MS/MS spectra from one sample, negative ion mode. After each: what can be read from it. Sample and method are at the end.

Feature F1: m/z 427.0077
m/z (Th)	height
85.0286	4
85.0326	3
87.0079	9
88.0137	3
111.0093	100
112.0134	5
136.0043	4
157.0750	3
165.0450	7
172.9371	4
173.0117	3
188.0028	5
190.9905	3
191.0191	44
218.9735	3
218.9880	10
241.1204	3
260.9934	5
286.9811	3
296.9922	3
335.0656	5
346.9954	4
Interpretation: No confident formula. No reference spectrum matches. Retention time: 1.1 min. Collision energy 15.

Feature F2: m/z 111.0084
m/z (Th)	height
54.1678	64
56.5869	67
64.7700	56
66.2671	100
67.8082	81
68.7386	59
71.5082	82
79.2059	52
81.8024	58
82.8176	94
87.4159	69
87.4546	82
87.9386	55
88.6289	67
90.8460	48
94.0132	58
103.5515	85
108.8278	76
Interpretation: Tentative composition C5H3O3-. This scan alone may not settle the call. Some main peaks are unassigned, so the spectrum may be mixed. Retention time: 1.1 min. Collision energy 15.

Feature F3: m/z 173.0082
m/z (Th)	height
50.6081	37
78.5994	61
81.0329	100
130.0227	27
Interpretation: Tentative composition C6H5O6-. This scan alone may not settle the call. Some main peaks are unassigned, so the spectrum may be mixed. Retention time: 1.1 min. Collision energy 15.

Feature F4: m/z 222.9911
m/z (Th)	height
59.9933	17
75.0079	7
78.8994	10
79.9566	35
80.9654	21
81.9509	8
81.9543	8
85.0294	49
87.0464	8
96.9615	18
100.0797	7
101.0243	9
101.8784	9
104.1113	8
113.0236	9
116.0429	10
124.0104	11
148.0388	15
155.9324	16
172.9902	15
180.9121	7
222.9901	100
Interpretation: Tentative composition C6H7O7S-. Retention time: 1.2 min. Collision energy 15.

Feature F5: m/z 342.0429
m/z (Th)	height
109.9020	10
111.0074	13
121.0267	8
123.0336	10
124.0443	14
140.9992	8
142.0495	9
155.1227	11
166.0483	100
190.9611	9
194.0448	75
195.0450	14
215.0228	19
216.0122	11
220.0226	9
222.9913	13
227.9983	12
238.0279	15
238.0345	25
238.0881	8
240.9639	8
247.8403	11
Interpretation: No confident formula. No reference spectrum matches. Retention time: 1.2 min. Collision energy 15.

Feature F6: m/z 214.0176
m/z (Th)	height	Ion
79.9567	7
92.0503	15	C6H6N- (loss of C2H2O4S)
96.9602	2	HO4S- (loss of C8H7N)
100.0403	2	C4H6NO2- (loss of C4H2O2S)
107.0368	14
107.0428	3
108.0425	5
108.0462	2	C6H6NO- (loss of C2H2O3S)
131.0829	2
134.0248	2	C7H4NO2- (loss of CH4O2S)
134.0608	47	C8H8NO- (loss of SO3)
135.0457	3	C8H7O2- (loss of HNO2S)
135.0629	4
136.0420	2
136.0760	4
147.0668	2
150.0557	12	C8H8NO2- (loss of O2S)
155.9842	2
170.9993	41
172.0048	17
172.9978	3
214.0177	100	C8H8NO4S- precursor
Interpretation: [M-H]- of C8H9NO4S, probably 4-acetamidobenzenesulfonic acid, CC(=O)Nc1ccc(S(=O)(=O)O)cc1. Retention time: 1.3 min. Collision energy 15.
Chance of each structure for C8H9NO4S [M-H]-: 73% 4-acetamidobenzenesulfonic acid, CC(=O)Nc1ccc(S(=O)(=O)O)cc1; 27% something else

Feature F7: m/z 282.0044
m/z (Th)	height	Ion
72.0079	10
80.9661	6	HO3S-
100.0426	3
107.0501	44	C7H7O- (loss of C2H2NNaO5S)
109.0420	4
112.0011	6	C2H3NNaO3- (loss of C7H6O3S)
119.0519	8
124.0079	7	C2H6NO3S- (loss of C7H3NaO3)
134.0601	9
165.0412	12
166.2033	3
172.0188	4
175.9635	4	C2H3NNaO5S- (loss of C7H6O)
180.9134	4
187.0077	43	C7H7O4S- (loss of C2H2NNaO2)
188.0094	3
202.0489	46	C9H9NNaO3- (loss of SO3)
203.0530	14
214.0190	5	C8H8NO4S- (loss of CHNaO2)
218.0450	8	C9H9NNaO4- (loss of O2S)
238.8748	4
282.0048	100	C9H9NNaO6S- precursor
Interpretation: Tentatively tyrosine O-sulfate, NC(Cc1ccc(OS(=O)(=O)O)cc1)C(=O)O (C9H11NO6S, [M+Na-2H]-). Class: Carboxylic acids and derivatives. This ion alone may not settle the call. Retention time: 1.3 min. Collision energy 15.

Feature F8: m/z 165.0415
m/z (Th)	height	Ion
79.0185	9
96.9611	8
108.0212	37	C4H2N3O- (loss of C2H3NO)
165.0422	100	C6H5N4O2- precursor
Interpretation: C6H5N4O2-; most likely C6H6N4O2 as [M-H]-. No structure assigned. Retention time: 1.4 min. Collision energy 15.
Chance of each structure for C6H6N4O2 [M-H]-: 43% 1-Methylxanthine, Cn1c(=O)[nH]c2nc[nH]c2c1=O; 7% 1-methyl-7,9-dihydropurine-6,8-dione, Cn1cnc2[nH]c(=O)[nH]c2c1=O; 6% O=C1NC=NC2C(CO)=NN=C12; 44% something else

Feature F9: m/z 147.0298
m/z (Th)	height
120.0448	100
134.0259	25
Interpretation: Tentative composition C5H7O5-. This scan alone may not settle the call. Some main peaks are unassigned, so the spectrum may be mixed. Retention time: 1.4 min. Collision energy 15.

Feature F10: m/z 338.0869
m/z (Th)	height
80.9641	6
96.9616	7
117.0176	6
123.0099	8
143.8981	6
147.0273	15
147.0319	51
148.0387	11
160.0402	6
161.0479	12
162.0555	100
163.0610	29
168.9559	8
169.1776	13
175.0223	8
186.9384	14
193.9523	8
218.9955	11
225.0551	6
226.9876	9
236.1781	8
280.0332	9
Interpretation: Neutral losses: C6H8O6 to 162.0555. No confident formula. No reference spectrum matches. Retention time: 1.4 min. Collision energy 15.

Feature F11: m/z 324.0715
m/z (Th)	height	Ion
85.0312	3
88.0087	2
92.0504	7	C6H6N-
113.0248	3
120.0432	4
120.0466	13	C7H6NO-
134.0464	5	C4H8NO4- (loss of C10H6O4)
147.0313	5	C5H7O5- (loss of C9H7NO3)
148.0407	100	C8H6NO2- (loss of C6H8O6)
149.0387	4
149.0431	10
165.0319	3
191.0051	3
212.8750	2
Interpretation: C14H14NO8-; most likely C14H15NO8 as [M-H]-. No structure assigned. Retention time: 1.5 min. Collision energy 15.

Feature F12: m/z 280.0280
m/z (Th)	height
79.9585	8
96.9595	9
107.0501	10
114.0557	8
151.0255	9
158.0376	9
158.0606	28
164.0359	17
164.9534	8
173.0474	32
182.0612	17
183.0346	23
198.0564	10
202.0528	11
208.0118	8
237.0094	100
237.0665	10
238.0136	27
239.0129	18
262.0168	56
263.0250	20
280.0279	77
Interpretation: Neutral losses: H2O to 262.0168. Candidate ion formulas, none certain: C12H10NO5S- 0.73. If C12H10NO5S-: peaks explained: 262.0168 C12H8NO4S-, 202.0528 C11H8NO3-, 198.0564 C12H8NO2-, 182.0612 C12H8NO-, 164.0359 C8H6NO3-, 158.0606 C10H8NO-, 107.0501 C7H7O-, 96.9595 HO4S-. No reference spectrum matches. Retention time: 1.5 min. Collision energy 15.

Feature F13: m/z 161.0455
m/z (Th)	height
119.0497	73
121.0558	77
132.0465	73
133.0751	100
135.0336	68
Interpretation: Tentative composition C6H9O5-. Some main peaks are unassigned, so the spectrum may be mixed. Retention time: 1.5 min. Collision energy 15.

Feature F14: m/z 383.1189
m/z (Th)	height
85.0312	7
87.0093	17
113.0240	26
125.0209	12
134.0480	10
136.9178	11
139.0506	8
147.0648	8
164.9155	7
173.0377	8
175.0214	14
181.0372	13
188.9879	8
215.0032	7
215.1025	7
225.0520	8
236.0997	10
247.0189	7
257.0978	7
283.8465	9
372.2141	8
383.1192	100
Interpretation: Tentative composition C14H23O12-. This scan alone may not settle the call. Retention time: 1.5 min. Collision energy 15.

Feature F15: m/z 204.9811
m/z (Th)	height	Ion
57.9720	13
97.0293	5	C5H5O2- (loss of CO4S)
119.0079	8
124.0422	7
125.0250	100	C6H5O3- (loss of SO3)
126.0249	9
126.0294	8
134.0623	5
146.1506	4
160.9682	8
160.9851	6
164.1233	13
187.0276	7
189.0211	7
Interpretation: [M-H]- of C6H6O6S; a weak lead is 3-Hydroxy-2-methyl-4-pyrone sulfate, Cc1occc(=O)c1OS(=O)(=O)O or something close to it. Retention time: 1.5 min. Collision energy 15.
Chance of each structure for C6H6O6S [M-H]-: 38% 3-Hydroxy-2-methyl-4-pyrone sulfate, Cc1occc(=O)c1OS(=O)(=O)O; 62% something else

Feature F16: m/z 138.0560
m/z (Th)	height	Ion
80.9942	80
108.0462	74	C6H6NO- (loss of CH2O)
122.0234	66	C6H4NO2- (loss of CH4)
138.0572	100	C7H8NO2- precursor
Interpretation: C7H8NO2-; most likely C7H9NO2 as [M-H]-. No structure assigned. Retention time: 1.6 min. Collision energy 15.
Chance of each structure for C7H9NO2 [M-H]-: 10% Verrucarin E, CC(=O)c1c[nH]c(CO)c1; 3% 2-(Hydroxymethyl)-6-methylpyridin-3-ol, Cc1ccc(O)c(CO)n1; 3% 2,4,5,6-tetrahydro-1H-cyclopenta[d][1,3]oxazin-7-one, O=C1CCC2=C1NCOC2; 84% something else

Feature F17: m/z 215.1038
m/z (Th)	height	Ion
81.0340	4
83.0571	4
112.0167	3
117.1325	7
123.0082	22
124.0178	61
125.0180	4
129.1071	3
130.0682	8
131.0810	42
136.0787	9
139.0376	5
144.0321	5
157.0757	3
157.0806	8
173.0939	100	C7H13N2O3- (loss of C2H2O)
190.9418	4
215.1044	8	C9H15N2O4- precursor
Interpretation: Tentatively 2,5-Bis(acetylamino)pentanoic acid, CC(=O)NCCCC(NC(C)=O)C(=O)O (C9H16N2O4, [M-H]-). Retention time: 1.6 min. Collision energy 15.
Chance of each structure for C9H16N2O4 [M-H]-: 69% 2,5-Bis(acetylamino)pentanoic acid, CC(=O)NCCCC(NC(C)=O)C(=O)O; 31% something else

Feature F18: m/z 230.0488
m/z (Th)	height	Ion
79.9579	4
92.0524	5
101.0463	12
102.0580	14
106.0384	10
109.0309	11	C6H5O2- (loss of C3H7NO2S)
124.9862	6
128.0363	5	C5H6NO3- (loss of C4H6OS)
140.0432	5
145.0984	6
146.1035	4
148.0432	9	C5H10NO2S- (loss of C4H2O2)
149.0613	6	C9H9O2- (loss of H3NO2S)
150.0494	4
150.0921	100	C9H12NO- (loss of SO3)
151.0974	15
152.0677	5
152.9860	6
153.0195	11	C7H5O4- (loss of C2H7NS)
155.0341	4
189.8587	4
218.0461	8
Interpretation: C9H12NO4S-; most likely C9H13NO4S as [M-H]-. No structure assigned. This scan alone may not settle the call. Retention time: 1.6 min. Collision energy 15.
Chance of each structure for C9H13NO4S [M-H]-: 10% CN(C)Cc1cccc(OS(=O)(=O)O)c1 (in silico); 90% something else

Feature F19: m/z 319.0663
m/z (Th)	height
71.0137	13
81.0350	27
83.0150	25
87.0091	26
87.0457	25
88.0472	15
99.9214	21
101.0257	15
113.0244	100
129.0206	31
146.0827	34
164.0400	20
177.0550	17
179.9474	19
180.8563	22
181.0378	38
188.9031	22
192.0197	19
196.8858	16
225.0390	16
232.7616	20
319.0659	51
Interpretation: Tentative composition C12H15O10-. Retention time: 1.7 min. Collision energy 15.

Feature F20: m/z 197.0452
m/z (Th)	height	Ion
88.0402	3
91.0172	4
112.0510	6
117.9304	3
136.0152	4
136.0199	6
137.0243	100	C7H5O3- (loss of C2H4O2)
137.1638	4
138.0273	15
153.0155	2
154.0523	22
155.0572	9
156.0565	3
169.0683	5
176.1842	4
181.0061	3
Interpretation: Ion formula C9H9O5-; adduct and structure open. This scan alone may not settle the call. Retention time: 1.7 min. Collision energy 15.

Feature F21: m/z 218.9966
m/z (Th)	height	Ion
79.9582	12
95.0153	13	C5H3O2- (loss of C2H4O4S)
111.0072	4
120.0475	3
121.0316	3
123.0093	33
124.0163	100
125.0130	7
125.0200	13
130.0643	4
132.0468	5
138.0571	5
139.0047	2
139.0402	17	C7H7O3- (loss of SO3)
139.1768	2
140.0426	5
157.0780	38
158.0775	9
158.0816	3
188.9849	2
193.0367	4
218.9963	5	C7H7O6S- precursor
Interpretation: C7H7O6S-; most likely C7H8O6S as [M-H]-. No structure assigned. Class: Organic sulfuric acids and derivatives. This scan alone may not settle the call. Retention time: 1.7 min. Collision energy 15.

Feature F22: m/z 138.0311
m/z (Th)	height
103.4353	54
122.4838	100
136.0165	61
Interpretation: Tentative composition C5H4N3O2-. This scan alone may not settle the call. Retention time: 1.7 min. Collision energy 15.

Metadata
Instrument: Waters SYNAPT G2-S
